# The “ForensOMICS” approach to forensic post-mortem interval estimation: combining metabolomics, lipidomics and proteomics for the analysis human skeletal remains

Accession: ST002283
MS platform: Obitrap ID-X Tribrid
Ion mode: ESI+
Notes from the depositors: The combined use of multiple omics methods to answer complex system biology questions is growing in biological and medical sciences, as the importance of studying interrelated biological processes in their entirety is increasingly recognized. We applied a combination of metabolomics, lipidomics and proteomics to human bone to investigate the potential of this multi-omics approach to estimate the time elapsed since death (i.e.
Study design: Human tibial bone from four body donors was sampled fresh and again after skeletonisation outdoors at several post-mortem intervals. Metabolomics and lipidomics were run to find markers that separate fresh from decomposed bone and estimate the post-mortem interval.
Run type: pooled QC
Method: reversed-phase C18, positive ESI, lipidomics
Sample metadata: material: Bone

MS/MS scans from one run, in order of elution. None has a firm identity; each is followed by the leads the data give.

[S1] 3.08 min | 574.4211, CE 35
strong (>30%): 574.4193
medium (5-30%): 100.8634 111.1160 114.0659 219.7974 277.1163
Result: Best ion formula, uncertain: C33H56N3O5+. A better scan would help confirm this. Confidence 0.69.
Peak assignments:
  574.4193 = C33H56N3O5+ (precursor)
  277.1163 = C14H17N2O4+
  114.0659 = C4H8N3O+
  111.1160 = C8H15+

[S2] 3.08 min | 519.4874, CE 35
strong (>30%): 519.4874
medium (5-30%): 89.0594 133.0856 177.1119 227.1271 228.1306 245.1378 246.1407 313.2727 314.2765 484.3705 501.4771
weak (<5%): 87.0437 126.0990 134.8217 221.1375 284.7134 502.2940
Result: Losses from the precursor: H2O to 501.4771. Low-mass fragments fit 133.0856 C6H13O3+, 89.0594 C4H9O2+, 87.0437 C4H7O2+. Commonly read as 133.0856 (polyethylene glycol unit), 89.0594 (polyethylene glycol unit), though other structures fit. The spectrum may be mixed.

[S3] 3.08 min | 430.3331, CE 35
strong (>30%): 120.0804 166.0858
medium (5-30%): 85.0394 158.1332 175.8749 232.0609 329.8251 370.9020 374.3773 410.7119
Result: Low-mass fragments fit 120.0804 C8H10N+, 85.0394 C3H5N2O+. Commonly read as 120.0804 (phenylalanine immonium), though other structures fit. Formula candidates: C24H48NO3S+ 0.10.

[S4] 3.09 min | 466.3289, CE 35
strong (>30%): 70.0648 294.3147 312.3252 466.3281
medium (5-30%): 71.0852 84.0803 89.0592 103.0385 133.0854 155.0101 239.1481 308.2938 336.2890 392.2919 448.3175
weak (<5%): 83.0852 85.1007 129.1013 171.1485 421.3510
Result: Likely the lipid LPE O-18:1 (C23H48NO6P, [M+H]+). Confidence 0.77.
Peak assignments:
  466.3281 = C23H49NO6P+ (precursor)
  448.3175 = C23H47NO5P+ loss of H2O
  392.2919 = C20H43NO4P+ loss of C3H6O2
  336.2890 = C21H38NO2+ loss of C2H11O4P
  312.3252 = C20H42NO+ loss of C3H7O5P
  308.2938 = C20H38NO+ loss of C3H11O5P
  294.3147 = C20H40N+ loss of C3H9O6P
  155.0101 = C3H8O5P+
  103.0385 = C4H7O3+
  85.1007 = C6H13+
  84.0803 = C5H10N+
  83.0852 = C6H11+
  71.0852 = C5H11+
  70.0648 = C4H8N+

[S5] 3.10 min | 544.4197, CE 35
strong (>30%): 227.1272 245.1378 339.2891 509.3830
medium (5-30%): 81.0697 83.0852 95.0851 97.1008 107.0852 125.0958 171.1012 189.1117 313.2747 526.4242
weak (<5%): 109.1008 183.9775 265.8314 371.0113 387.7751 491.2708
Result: Losses from the precursor: H2O + NH3 to 509.3830. Low-mass fragments fit 171.1012 C9H15O3+, 125.0958 C8H13O+, 107.0852 C8H11+, 97.1008 C7H13+, 95.0851 C7H11+, 83.0852 C6H11+, 81.0697 C6H9+.

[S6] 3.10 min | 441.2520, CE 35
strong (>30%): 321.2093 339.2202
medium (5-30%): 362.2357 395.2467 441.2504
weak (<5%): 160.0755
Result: Losses from the precursor: CH2O2 to 395.2467. Formula candidates: C21H37N4O4S+ 0.64. The first would be C21H36N4O4S as [M+H]+. Under C21H37N4O4S+: assigned ions: 395.2467 C20H35N4O2S+, 339.2202 C17H31N4OS+, 160.0755 C10H10NO+.

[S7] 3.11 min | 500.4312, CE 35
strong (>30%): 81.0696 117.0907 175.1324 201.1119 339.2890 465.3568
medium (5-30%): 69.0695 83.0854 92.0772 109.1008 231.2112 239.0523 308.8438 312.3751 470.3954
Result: Best ion formula, uncertain: C29H58NO5+. A better scan would help confirm this. Confidence 0.74. The spectrum may be mixed.
Peak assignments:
  339.2890 = C21H39O3+ loss of C8H19NO2
  201.1119 = C10H17O4+
  175.1324 = C9H19O3+
  117.0907 = C6H13O2+
  109.1008 = C8H13+
  83.0854 = C6H11+
  81.0696 = C6H9+
  69.0695 = C5H9+

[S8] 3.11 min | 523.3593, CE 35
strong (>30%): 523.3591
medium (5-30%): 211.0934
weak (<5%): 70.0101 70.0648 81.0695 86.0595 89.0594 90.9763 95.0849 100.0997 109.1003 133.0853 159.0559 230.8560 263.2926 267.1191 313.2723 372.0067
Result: Low-mass fragments fit 133.0853 C6H13O3+, 109.1003 C8H13+, 95.0849 C7H11+, 89.0594 C4H9O2+, 86.0595 C4H8NO+, 81.0695 C6H9+, 70.0648 C4H8N+. Commonly read as 133.0853 (polyethylene glycol unit), 89.0594 (polyethylene glycol unit), 70.0648 (proline immonium), though other structures fit.

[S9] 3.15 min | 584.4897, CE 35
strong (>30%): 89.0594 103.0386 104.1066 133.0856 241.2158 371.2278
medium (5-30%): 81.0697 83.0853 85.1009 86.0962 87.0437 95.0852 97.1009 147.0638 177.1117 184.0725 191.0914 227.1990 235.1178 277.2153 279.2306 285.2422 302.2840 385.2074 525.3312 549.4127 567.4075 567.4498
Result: Best ion formula, uncertain: C31H68NO8+. The selected precursor is its M+2 isotope peak. Confidence 0.50. The spectrum may be mixed.

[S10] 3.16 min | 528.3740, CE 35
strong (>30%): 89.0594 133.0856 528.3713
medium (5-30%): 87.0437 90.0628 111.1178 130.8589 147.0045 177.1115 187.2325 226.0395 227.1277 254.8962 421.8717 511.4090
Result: Low-mass fragments fit 133.0856 C6H13O3+, 89.0594 C4H9O2+, 87.0437 C4H7O2+. Commonly read as 133.0856 (polyethylene glycol unit), 89.0594 (polyethylene glycol unit), though other structures fit.

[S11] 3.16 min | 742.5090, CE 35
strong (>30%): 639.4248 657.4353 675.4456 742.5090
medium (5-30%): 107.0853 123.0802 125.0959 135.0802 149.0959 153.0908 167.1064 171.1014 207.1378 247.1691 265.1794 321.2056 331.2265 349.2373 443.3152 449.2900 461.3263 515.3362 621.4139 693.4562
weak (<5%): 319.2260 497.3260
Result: Tentatively Nigericin, COC1CC(CC2CCC(C)C(C(C)C(=O)O)O2)OC2(OC(C)(C3CCC(C)(C4OC(C5OC(O)(CO)C(C)CC5C)CC4C)O3)CC2C)C1C (C40H68O11, [M+NH4]+). Confidence 0.52.
Peak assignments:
  742.5090 = C40H72NO11+ (precursor)
  693.4562 = C39H65O10+ loss of CH7NO
  675.4456 = C39H63O9+ loss of CH9NO2
  657.4353 = C39H61O8+ loss of CH11NO3
  639.4248 = C39H59O7+ loss of CH13NO4
  461.3263 = C28H45O5+
  449.2900 = C26H41O6+
  349.2373 = C21H33O4+
  331.2265 = C21H31O3+
  321.2056 = C19H29O4+
  319.2260 = C20H31O3+
  265.1794 = C16H25O3+
  247.1691 = C16H23O2+
  207.1378 = C13H19O2+
  171.1014 = C9H15O3+
  167.1064 = C10H15O2+
  153.0908 = C9H13O2+
  149.0959 = C10H13O+
  135.0802 = C9H11O+
  125.0959 = C8H13O+
  123.0802 = C8H11O+
  107.0853 = C8H11+
Ranked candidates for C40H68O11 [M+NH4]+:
  Nigericin, COC1CC(CC2CCC(C)C(C(C)C(=O)O)O2)OC2(OC(C)(C3CCC(C)(C4OC(C5OC(O)(CO)C(C)CC5C)CC4C)O3)CC2C)C1C (52%)
  Abierixin, COC1CC(CC(O)CCC(C)C=C(C)C(=O)O)OC2(OC(C)(C3CCC(C)(C4OC(C5OC(O)(CO)C(C)CC5C)CC4C)O3)CC2C)C1C (14%)
  not listed (34%)

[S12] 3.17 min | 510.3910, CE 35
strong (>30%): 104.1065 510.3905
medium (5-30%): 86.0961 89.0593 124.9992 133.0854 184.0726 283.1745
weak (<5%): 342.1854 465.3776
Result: C26H57NO6P+; most likely C26H56NO6P as [M+H]+. No structure assigned. Likely class: Glycerophospholipids. Confidence 0.92.
Peak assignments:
  510.3905 = C26H57NO6P+ (precursor)
  184.0726 = C5H15NO4P+
  124.9992 = C2H6O4P+
  104.1065 = C5H14NO+
  86.0961 = C5H12N+

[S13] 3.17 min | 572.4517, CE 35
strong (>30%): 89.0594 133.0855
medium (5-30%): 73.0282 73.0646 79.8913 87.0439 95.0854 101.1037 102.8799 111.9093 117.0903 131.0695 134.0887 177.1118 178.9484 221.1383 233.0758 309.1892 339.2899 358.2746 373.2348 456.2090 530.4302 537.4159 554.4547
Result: Low-mass fragments fit 133.0855 C6H13O3+, 117.0903 C6H13O2+, 95.0854 C7H11+, 89.0594 C4H9O2+, 87.0439 C4H7O2+, 73.0646 C4H9O+, 73.0282 C3H5O2+. Commonly read as 133.0855 (polyethylene glycol unit), 89.0594 (polyethylene glycol unit), though other structures fit. Formula candidates: C32H62NO7+ 0.47.

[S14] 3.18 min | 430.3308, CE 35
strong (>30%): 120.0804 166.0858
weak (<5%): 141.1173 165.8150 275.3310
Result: Formula candidates: C27H44NO3+ 0.63. The first would be C27H43NO3 as [M+H]+. Under C27H44NO3+: peaks explained: 166.0858 C9H12NO2+, 120.0804 C8H10N+.

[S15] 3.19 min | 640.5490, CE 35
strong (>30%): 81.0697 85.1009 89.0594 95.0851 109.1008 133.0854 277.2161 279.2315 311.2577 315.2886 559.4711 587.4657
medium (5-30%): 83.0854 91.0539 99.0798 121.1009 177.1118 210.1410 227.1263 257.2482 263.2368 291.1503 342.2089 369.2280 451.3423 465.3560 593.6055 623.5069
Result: Best ion formula, uncertain: C38H74NO6+. Confidence 0.54.
Peak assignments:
  559.4711 = C36H63O4+ loss of C2H11NO2
  315.2886 = C19H39O3+
  311.2577 = C19H35O3+
  279.2315 = C18H31O2+
  277.2161 = C18H29O2+
  263.2368 = C18H31O+
  227.1263 = C12H19O4+
  121.1009 = C9H13+
  109.1008 = C8H13+
  99.0798 = C6H11O+
  95.0851 = C7H11+
  91.0539 = C7H7+
  85.1009 = C6H13+
  83.0854 = C6H11+
  81.0697 = C6H9+
Ranked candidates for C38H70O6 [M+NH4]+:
  CCCCCCC(O)CC=CCCCCCCCC(=O)OCCOC(=O)CCCCCCCC=CCC(O)CCCCCC (15%)
  not listed (85%)

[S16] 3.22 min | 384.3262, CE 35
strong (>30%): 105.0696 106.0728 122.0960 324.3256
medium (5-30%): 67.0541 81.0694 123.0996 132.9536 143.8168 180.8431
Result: A weak lead: FA 18:2 amide of phenethylamine, C26H41NO, [M+H]+. Confidence 0.59.
Peak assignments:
  122.0960 = C8H12N+
  105.0696 = C8H9+
  81.0694 = C6H9+
  67.0541 = C5H7+

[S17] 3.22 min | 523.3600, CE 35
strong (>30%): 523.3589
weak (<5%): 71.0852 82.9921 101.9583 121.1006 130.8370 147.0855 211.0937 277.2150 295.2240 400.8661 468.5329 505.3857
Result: Composition C28H52NaO7+; not identified further. A better scan would help confirm this.

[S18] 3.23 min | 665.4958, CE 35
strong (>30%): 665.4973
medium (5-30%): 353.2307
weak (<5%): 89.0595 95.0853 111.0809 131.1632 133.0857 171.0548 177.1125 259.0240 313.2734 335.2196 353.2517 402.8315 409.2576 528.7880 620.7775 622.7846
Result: C37H70NaO8+; most likely C37H70O8 as [M+Na]+. No structure assigned. Confidence 0.80.
Peak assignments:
  665.4973 = C37H70NaO8+ (precursor)
  353.2517 = C17H37O7+
  353.2307 = C20H33O5+
  335.2196 = C20H31O4+
  313.2734 = C19H37O3+
  111.0809 = C7H11O+
  95.0853 = C7H11+

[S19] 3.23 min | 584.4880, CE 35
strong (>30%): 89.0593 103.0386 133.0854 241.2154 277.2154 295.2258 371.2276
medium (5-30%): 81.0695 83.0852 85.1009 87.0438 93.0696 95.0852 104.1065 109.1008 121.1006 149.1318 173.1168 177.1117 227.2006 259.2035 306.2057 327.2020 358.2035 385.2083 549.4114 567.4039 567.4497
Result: Best ion formula, uncertain: C34H66NO6+. Confidence 0.54. The spectrum may be mixed.
Peak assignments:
  306.2057 = C18H28NO3+
  295.2258 = C18H31O3+
  277.2154 = C18H29O2+
  241.2154 = C15H29O2+
  227.2006 = C14H27O2+
  173.1168 = C9H17O3+
  149.1318 = C11H17+
  121.1006 = C9H13+
  109.1008 = C8H13+
  103.0386 = C4H7O3+
  95.0852 = C7H11+
  93.0696 = C7H9+
  87.0438 = C4H7O2+
  85.1009 = C6H13+
  83.0852 = C6H11+
  81.0695 = C6H9+
